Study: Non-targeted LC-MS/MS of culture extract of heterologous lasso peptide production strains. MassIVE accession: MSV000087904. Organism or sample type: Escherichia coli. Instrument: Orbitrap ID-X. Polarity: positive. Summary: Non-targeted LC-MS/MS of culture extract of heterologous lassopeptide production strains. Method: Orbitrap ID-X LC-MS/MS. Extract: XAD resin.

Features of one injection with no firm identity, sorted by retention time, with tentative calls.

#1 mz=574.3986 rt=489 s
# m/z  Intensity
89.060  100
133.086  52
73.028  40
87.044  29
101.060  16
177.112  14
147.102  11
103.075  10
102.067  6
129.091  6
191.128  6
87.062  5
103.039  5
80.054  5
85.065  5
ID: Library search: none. Ranked ion formulas (unconfirmed): C30H56NO9+ (88% of fragment height). Low-mass fragments fit 147.102 C7H15O3+, 129.091 C7H13O2+, 103.039 C4H7O3+, 89.060 C4H9O2+, 87.044 C4H7O2+, 73.028 C3H5O2+.

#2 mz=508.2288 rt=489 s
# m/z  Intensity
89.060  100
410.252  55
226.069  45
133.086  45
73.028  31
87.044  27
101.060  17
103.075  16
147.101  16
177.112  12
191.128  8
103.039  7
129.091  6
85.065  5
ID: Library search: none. Ranked ion formulas (unconfirmed): C20H40NNaO10P+ (95% of fragment height). Precursor loses H3PO4 to 410.252. Low-mass fragments fit 147.101 C7H15O3+, 129.091 C7H13O2+, 103.075 C5H11O2+, 103.039 C4H7O3+, 101.060 C5H9O2+, 89.060 C4H9O2+, 87.044 C4H7O2+, 73.028 C3H5O2+.

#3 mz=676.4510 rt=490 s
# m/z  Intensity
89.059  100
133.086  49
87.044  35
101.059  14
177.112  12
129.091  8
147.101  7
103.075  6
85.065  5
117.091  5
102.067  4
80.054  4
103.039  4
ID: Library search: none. No formula scored well. Low-mass fragments fit 147.101 C7H15O3+, 89.059 C4H9O2+, 87.044 C4H7O2+.

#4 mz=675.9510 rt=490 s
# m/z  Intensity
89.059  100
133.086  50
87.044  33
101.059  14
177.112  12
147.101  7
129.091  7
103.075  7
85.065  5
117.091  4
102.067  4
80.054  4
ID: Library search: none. No formula scored well. Low-mass fragments fit 147.101 C7H15O3+, 89.059 C4H9O2+, 87.044 C4H7O2+.

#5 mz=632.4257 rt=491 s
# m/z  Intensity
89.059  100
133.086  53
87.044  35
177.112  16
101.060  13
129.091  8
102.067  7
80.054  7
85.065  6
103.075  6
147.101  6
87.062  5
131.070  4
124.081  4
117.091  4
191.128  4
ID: Likely formula C29H58O13 ([M+NH4]+, ion C29H62NO13+).
Peaks:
  m/z 85.065 C5H9O+
  m/z 87.044 C4H7O2+
  m/z 89.059 C4H9O2+
  m/z 101.060 C5H9O2+
  m/z 103.075 C5H11O2+
  m/z 117.091 C6H13O2+
  m/z 129.091 C7H13O2+
  m/z 131.070 C6H11O3+
  m/z 147.101 C7H15O3+
  m/z 177.112 C8H17O4+
  m/z 191.128 C9H19O4+
Structure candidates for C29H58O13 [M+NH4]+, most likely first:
  C=CCOCCOCCOCCOCCOCCOCCOCCOCCOCCOCCOCCOCCOCC, p=0.12
  not listed, p=0.88

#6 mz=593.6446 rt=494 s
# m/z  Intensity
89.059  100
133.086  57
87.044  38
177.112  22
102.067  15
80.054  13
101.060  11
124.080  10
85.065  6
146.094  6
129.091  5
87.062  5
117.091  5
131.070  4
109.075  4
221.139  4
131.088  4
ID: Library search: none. No formula scored well. Low-mass fragments fit 129.091 C7H13O2+, 89.059 C4H9O2+, 87.044 C4H7O2+.

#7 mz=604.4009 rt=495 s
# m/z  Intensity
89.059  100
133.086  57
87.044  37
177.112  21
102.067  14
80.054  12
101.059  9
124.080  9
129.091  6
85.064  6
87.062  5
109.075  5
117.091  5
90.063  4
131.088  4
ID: Tentative composition C28H59O13+. What was isolated is the M+1 isotope of that ion.

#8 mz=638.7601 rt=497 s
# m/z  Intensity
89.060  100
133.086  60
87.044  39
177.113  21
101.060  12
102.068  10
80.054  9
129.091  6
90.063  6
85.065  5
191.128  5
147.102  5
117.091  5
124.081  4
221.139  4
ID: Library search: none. No formula scored well. Low-mass fragments fit 147.102 C7H15O3+, 129.091 C7H13O2+, 101.060 C5H9O2+, 89.060 C4H9O2+, 87.044 C4H7O2+, 85.065 C5H9O+.

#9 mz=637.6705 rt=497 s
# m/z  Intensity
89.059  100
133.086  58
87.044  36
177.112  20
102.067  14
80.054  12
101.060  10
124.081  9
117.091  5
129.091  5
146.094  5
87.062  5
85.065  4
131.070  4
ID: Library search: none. No formula scored well. Low-mass fragments fit 129.091 C7H13O2+, 89.059 C4H9O2+, 87.044 C4H7O2+.

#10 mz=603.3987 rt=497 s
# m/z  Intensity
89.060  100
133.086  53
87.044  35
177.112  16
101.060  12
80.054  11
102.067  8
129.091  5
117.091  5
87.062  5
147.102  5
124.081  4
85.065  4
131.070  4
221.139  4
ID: Tentatively OCCOCCOCCOCCOCCOCCCCOCCCCOCCOCCOCCOCCOCCO or a related isomer (C28H58O13, [M+H]+).
Peaks:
  m/z 85.065 C5H9O+
  m/z 87.044 C4H7O2+
  m/z 89.060 C4H9O2+
  m/z 101.060 C5H9O2+
  m/z 117.091 C6H13O2+
  m/z 129.091 C7H13O2+
  m/z 131.070 C6H11O3+
  m/z 147.102 C7H15O3+
  m/z 177.112 C8H17O4+
  m/z 221.139 C10H21O5+

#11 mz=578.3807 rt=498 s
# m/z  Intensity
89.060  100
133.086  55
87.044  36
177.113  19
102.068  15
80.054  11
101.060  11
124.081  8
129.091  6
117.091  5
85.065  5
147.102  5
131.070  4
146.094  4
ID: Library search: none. Ranked ion formulas (unconfirmed): C31H52N3O7+ (82% of fragment height); C29H57NO8P+ (82% of fragment height). Low-mass fragments fit 129.091 C7H13O2+, 101.060 C5H9O2+, 89.060 C4H9O2+, 87.044 C4H7O2+.

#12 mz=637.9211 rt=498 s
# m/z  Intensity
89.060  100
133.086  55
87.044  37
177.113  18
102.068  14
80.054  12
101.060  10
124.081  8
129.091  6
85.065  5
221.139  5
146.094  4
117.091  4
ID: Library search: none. No formula scored well. Low-mass fragments fit 129.091 C7H13O2+, 101.060 C5H9O2+, 89.060 C4H9O2+, 87.044 C4H7O2+, 85.065 C5H9O+.

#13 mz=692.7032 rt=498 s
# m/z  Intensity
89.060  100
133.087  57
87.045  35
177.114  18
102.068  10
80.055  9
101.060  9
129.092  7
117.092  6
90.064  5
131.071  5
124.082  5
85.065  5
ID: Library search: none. No formula scored well. Low-mass fragments fit 101.060 C5H9O2+, 89.060 C4H9O2+, 87.045 C4H7O2+.

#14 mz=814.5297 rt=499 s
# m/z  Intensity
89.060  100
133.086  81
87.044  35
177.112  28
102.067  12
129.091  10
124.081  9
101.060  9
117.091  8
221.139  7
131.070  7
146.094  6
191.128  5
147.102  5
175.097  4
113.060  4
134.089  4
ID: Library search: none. No formula scored well. Low-mass fragments fit 131.070 C6H11O3+, 129.091 C7H13O2+, 117.091 C6H13O2+, 101.060 C5H9O2+, 89.060 C4H9O2+, 87.044 C4H7O2+.

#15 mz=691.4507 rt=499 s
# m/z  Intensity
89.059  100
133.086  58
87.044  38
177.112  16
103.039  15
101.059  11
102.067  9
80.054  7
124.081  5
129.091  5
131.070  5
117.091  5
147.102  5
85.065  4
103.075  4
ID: Tentative composition C32H67O15+.
Peaks:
  m/z 85.065 C5H9O+
  m/z 87.044 C4H7O2+
  m/z 89.059 C4H9O2+
  m/z 101.059 C5H9O2+
  m/z 103.039 C4H7O3+
  m/z 103.075 C5H11O2+
  m/z 117.091 C6H13O2+
  m/z 129.091 C7H13O2+
  m/z 131.070 C6H11O3+
  m/z 147.102 C7H15O3+
  m/z 177.112 C8H17O4+

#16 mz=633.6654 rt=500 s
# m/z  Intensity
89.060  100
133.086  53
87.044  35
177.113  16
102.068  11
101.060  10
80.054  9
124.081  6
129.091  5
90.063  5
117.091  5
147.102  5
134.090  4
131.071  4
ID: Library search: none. No formula scored well. Low-mass fragments fit 129.091 C7H13O2+, 101.060 C5H9O2+, 89.060 C4H9O2+, 87.044 C4H7O2+.

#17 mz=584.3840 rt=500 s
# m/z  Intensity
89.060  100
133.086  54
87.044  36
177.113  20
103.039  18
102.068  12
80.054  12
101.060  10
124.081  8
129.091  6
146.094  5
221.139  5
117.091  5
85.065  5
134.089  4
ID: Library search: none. No formula scored well. Low-mass fragments fit 129.091 C7H13O2+, 103.039 C4H7O3+, 101.060 C5H9O2+, 89.060 C4H9O2+, 87.044 C4H7O2+.

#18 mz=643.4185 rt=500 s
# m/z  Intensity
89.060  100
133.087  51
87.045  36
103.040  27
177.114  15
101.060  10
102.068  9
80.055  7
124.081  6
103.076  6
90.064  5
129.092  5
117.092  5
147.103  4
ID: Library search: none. No formula scored well. Low-mass fragments fit 103.076 C5H11O2+, 103.040 C4H7O3+, 101.060 C5H9O2+, 89.060 C4H9O2+, 87.045 C4H7O2+.

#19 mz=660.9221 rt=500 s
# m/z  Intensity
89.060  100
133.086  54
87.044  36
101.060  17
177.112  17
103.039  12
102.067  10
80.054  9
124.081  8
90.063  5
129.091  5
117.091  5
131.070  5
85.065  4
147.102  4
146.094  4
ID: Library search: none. No formula scored well. Low-mass fragments fit 129.091 C7H13O2+, 103.039 C4H7O3+, 89.060 C4H9O2+, 87.044 C4H7O2+.

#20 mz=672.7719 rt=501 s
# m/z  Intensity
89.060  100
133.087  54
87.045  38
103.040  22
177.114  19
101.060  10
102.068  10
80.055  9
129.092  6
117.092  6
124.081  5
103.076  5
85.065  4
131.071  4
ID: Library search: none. No formula scored well. Low-mass fragments fit 103.040 C4H7O3+, 101.060 C5H9O2+, 89.060 C4H9O2+, 87.045 C4H7O2+.

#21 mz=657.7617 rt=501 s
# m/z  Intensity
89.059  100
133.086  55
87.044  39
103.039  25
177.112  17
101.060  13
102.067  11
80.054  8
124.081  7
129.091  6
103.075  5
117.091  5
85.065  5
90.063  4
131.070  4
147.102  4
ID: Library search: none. No formula scored well. Low-mass fragments fit 129.091 C7H13O2+, 117.091 C6H13O2+, 103.039 C4H7O3+, 89.059 C4H9O2+, 87.044 C4H7O2+.

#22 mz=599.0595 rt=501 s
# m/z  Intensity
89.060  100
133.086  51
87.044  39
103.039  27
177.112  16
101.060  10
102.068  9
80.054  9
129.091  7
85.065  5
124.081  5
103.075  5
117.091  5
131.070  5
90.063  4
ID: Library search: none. No formula scored well. Low-mass fragments fit 129.091 C7H13O2+, 103.039 C4H7O3+, 101.060 C5H9O2+, 89.060 C4H9O2+, 87.044 C4H7O2+, 85.065 C5H9O+.
